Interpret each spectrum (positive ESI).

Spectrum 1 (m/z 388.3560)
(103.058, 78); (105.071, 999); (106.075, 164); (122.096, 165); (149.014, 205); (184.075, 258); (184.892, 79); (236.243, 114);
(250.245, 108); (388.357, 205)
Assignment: C26H46NO+; most likely C26H45NO as [M+H]+. No structure assigned. It comes off at 505 s.

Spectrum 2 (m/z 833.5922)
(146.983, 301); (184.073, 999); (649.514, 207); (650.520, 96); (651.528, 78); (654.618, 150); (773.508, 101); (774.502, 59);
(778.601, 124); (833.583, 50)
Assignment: A weak lead: PC 40:7, C48H82NO8P, [M+H]+. What was isolated is the M+1 isotope of that ion. It comes off at 506 s.

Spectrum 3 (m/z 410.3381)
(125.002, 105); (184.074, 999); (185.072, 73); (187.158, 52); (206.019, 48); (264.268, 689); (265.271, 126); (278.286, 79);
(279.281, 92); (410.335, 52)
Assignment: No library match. Tentative formulas, best first: C28H44NO+ 0.71. The first would be C28H43NO as [M+H]+. If C28H44NO+: main product ions: 278.286 C19H36N+, 264.268 C18H34N+, 184.074 C12H10NO+. It comes off at 508 s.

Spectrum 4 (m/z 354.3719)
(102.093, 72); (107.093, 17); (186.179, 28); (284.240, 32); (284.294, 276) = C18H38NO+ (C5H10 lost); (285.276, 26); (285.298, 56); (312.288, 16);
(312.330, 15); (354.371, 999) = precursor
Assignment: [M+H]+ of C23H47NO; probably amylamine-C18:0, CCCCCCCCCCCCCCCCCC(=O)NCCCCC or a near isomer. It comes off at 511 s.
Ranked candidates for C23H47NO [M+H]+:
amylamine-C18:0, CCCCCCCCCCCCCCCCCC(=O)NCCCCC: 43%
N-(3-methylbutyl)octadecanamide, CCCCCCCCCCCCCCCCCC(=O)NCCC(C)C: 8%
N-octadecylpentanamide, CCCCCCCCCCCCCCCCCCNC(=O)CCCC: 8%
N-pentan-3-yloctadecanamide, CCCCCCCCCCCCCCCCCC(=O)NC(CC)CC: 3%
none of these: 38%

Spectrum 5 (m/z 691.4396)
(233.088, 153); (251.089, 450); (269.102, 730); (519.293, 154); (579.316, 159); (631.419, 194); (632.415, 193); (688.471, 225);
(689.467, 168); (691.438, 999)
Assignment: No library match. No confident formula. Mass differences fit C2H4O2 to 631.419. It comes off at 514 s.

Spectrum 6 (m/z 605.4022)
(161.058, 155); (207.065, 209) = C11H11O4+; (225.076, 794) = C11H13O5+; (433.252, 110) = C23H38NaO6+ (C10H20O2 lost); (493.278, 201) = C25H42NaO8+ (C8H16 lost); (545.382, 130); (546.383, 111); (602.433, 214);
(603.438, 207); (605.400, 999) = precursor
Assignment: Best ion formula, uncertain: C33H58NaO8+. It comes off at 517 s.

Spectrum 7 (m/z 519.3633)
(109.105, 15); (168.080, 19); (173.133, 21) = C13H17+; (295.098, 24); (407.236, 346) = C21H36NaO6+ (C8H16 lost); (408.238, 116); (449.353, 15); (517.310, 24);
(517.392, 40); (519.362, 999) = precursor
Assignment: C29H52NaO6+; most likely C29H52O6 as [M+Na]+. No structure assigned. This scan alone may not settle the call. It comes off at 520 s.

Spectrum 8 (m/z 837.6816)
(146.983, 284) = C4H4O4P+; (184.074, 999); (654.548, 114); (654.612, 476); (655.615, 267); (656.609, 71); (778.608, 447) = C44H86NNaO6P+ (C3H9N lost); (779.609, 202);
(780.620, 89) = C44H88NNaO6P+ (C3H7N lost); (837.672, 335) = precursor
Assignment: Best ion formula, uncertain: C47H95N2NaO6P+. It comes off at 529 s.

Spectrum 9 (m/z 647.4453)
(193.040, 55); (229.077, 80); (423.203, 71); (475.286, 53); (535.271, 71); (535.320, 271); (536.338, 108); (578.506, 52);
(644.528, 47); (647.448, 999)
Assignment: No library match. No confident formula. It comes off at 540 s.

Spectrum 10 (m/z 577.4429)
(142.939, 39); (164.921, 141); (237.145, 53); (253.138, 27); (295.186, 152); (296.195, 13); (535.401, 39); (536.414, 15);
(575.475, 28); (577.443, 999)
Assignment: Best ion formula, uncertain: C35H61O6+. This scan alone may not settle the call. It comes off at 548 s.

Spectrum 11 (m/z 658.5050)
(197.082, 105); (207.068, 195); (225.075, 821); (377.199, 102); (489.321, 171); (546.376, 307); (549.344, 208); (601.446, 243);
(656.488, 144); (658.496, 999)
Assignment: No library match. Tentative formulas, best first: C37H72NO6S+ 0.15. It comes off at 553 s.

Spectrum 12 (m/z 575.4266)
(164.918, 28); (200.950, 12); (333.169, 16) = C17H26NaO5+; (351.178, 85) = C17H28NaO6+; (352.180, 22); (463.303, 356) = C25H44NaO6+ (C8H16 lost); (464.232, 12); (464.302, 95);
(465.314, 10); (575.425, 999) = precursor
Assignment: Best ion formula, uncertain: C33H60NaO6+. This scan alone may not settle the call. It comes off at 556 s.
Ranked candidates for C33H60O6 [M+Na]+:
tris(2-ethylhexyl) cyclohexane-1,2,4-tricarboxylate, CCCCC(CC)COC(=O)C1CCC(C(=O)OCC(CC)CCCC)C(C(=O)OCC(CC)CCCC)C1: 9%
tris(2-ethylhexyl) cyclohexane-1,3,5-tricarboxylate, CCCCC(CC)COC(=O)C1CC(C(=O)OCC(CC)CCCC)CC(C(=O)OCC(CC)CCCC)C1: 4%
tris(6-methylheptyl) cyclohexane-1,2,4-tricarboxylate, CC(C)CCCCCOC(=O)C1CCC(C(=O)OCCCCCC(C)C)C(C(=O)OCCCCCC(C)C)C1: 4%
tris(6-methylheptyl) cyclohexane-1,3,5-tricarboxylate, CC(C)CCCCCOC(=O)C1CC(C(=O)OCCCCCC(C)C)CC(C(=O)OCCCCCC(C)C)C1: 3%
tris(2-ethylhexyl) cyclohexane-1,2,3-tricarboxylate, CCCCC(CC)COC(=O)C1CCCC(C(=O)OCC(CC)CCCC)C1C(=O)OCC(CC)CCCC: 3%
none of these: 77%

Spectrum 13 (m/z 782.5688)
(146.980, 463); (164.922, 104); (184.073, 999) = C5H15NO4P+; (226.951, 70); (232.901, 142); (579.529, 77); (599.485, 123); (723.493, 95) = C41H72O8P+ (C3H9N lost);
(725.508, 93) = C41H74O8P+ (C3H7N lost); (782.579, 89)
Assignment: Likely the lipid PC 36:4 (C44H80NO8P, [M+H]+). It comes off at 559 s.

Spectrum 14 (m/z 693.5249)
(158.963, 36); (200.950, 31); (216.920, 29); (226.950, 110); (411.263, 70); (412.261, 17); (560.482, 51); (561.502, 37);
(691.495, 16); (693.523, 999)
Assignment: Likely inorganic or metal-containing ion. This scan alone may not settle the call. It comes off at 564 s.

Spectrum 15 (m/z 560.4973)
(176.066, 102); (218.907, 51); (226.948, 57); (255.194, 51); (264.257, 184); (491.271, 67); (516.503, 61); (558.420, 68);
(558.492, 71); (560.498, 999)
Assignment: Best ion formula, uncertain: C36H66NO3+. This scan alone may not settle the call. It comes off at 565 s.

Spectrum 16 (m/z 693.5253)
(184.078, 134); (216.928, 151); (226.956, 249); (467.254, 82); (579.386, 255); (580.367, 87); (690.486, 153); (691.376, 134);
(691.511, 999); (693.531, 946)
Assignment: Likely inorganic or metal-containing ion. This scan alone may not settle the call. It comes off at 570 s.

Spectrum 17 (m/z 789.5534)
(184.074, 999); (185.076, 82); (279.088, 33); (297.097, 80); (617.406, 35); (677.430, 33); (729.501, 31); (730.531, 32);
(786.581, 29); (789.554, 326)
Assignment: A weak lead: SM 40:8;O3, C45H77N2O7P, [M+H]+. It comes off at 571 s.

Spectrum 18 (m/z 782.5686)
(146.982, 692); (184.072, 999) = C5H15NO4P+; (226.938, 122); (577.517, 129) = C37H69O4+; (578.519, 112); (579.522, 124); (599.499, 164); (601.483, 93);
(724.497, 120); (782.569, 171) = precursor
Assignment: A weak lead: PC 36:4, C44H80NO8P, [M+H]+. It comes off at 577 s.

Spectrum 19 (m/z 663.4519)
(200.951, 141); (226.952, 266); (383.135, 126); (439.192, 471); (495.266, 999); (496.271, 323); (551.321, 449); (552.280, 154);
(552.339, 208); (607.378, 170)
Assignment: Ion formula C42H64O4P+; adduct and structure open. This scan alone may not settle the call. Much of the strong signal is not assigned to this ion. It comes off at 591 s.

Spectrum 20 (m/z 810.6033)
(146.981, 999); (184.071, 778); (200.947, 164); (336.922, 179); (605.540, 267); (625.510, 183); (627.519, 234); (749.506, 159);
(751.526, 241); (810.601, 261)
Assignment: Ion formula C46H85NO8P+; adduct and structure open. This scan alone may not settle the call. It comes off at 592 s.

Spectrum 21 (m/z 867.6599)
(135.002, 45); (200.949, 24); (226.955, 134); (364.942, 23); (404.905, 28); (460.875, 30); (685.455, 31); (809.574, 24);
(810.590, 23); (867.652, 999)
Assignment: Best ion formula, uncertain: C49H92N2O8P+. This scan alone may not settle the call. It comes off at 593 s.

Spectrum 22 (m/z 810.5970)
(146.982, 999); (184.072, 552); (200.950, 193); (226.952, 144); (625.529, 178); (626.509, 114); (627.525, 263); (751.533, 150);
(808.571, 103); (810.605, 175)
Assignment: Ion formula C46H85NO8P+; adduct and structure open. It comes off at 594 s.

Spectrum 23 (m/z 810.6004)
(146.982, 999) = C4H4O4P+; (184.073, 508) = C5H15NO4P+; (200.954, 183); (336.925, 123); (605.553, 113) = C39H73O4+; (625.517, 168); (627.528, 313); (628.534, 123);
(751.529, 293) = C43H76O8P+ (C3H9N lost); (808.593, 177)
Assignment: C46H85NO8P+; most likely C46H84NO8P as [M+H]+. No structure assigned. Class: Glycerophospholipids. It comes off at 599 s.

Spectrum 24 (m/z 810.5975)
(146.981, 999); (184.072, 616) = C5H15NO4P+; (200.954, 264); (226.953, 237); (336.930, 175); (605.541, 260); (625.533, 182); (627.537, 308) = C41H71O4+ (C5H14NO4P lost);
(751.521, 186) = C43H76O8P+ (C3H9N lost); (808.591, 186)
Assignment: Best ion formula, uncertain: C46H85NO8P+. It comes off at 617 s.

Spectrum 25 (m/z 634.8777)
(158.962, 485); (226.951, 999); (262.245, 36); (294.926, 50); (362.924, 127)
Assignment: Likely inorganic or metal-containing ion. It comes off at 619 s.

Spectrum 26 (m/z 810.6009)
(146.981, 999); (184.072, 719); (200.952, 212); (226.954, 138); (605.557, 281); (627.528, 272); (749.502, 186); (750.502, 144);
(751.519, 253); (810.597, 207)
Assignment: Best ion formula, uncertain: C46H85NO8P+. It comes off at 621 s.

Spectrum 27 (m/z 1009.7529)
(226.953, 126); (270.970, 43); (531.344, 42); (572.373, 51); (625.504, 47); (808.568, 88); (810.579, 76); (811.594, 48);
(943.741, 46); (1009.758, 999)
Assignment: Best ion formula, uncertain: C56H106NaO13+. Another ion of the same compound would help confirm this. It comes off at 624 s.

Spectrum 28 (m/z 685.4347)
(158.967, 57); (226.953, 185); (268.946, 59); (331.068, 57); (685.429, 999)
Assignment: Likely siloxane background ion. This scan alone may not settle the call. It comes off at 624 s.

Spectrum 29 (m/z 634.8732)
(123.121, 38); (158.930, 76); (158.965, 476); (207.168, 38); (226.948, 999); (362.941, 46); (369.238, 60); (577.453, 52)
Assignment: Likely inorganic or metal-containing ion. It comes off at 625 s.

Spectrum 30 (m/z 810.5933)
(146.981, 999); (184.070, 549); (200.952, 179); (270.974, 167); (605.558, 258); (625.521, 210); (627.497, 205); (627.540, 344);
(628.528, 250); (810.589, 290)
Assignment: Best ion formula, uncertain: C46H85NO8P+. It comes off at 627 s.

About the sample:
Source given for the study: animalia
Instrument: maXis
Preparation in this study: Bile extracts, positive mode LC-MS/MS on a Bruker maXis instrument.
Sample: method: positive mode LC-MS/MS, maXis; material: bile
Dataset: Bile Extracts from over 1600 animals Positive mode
Keywords: Bile Acids, Animals, Bile Salts
Accession: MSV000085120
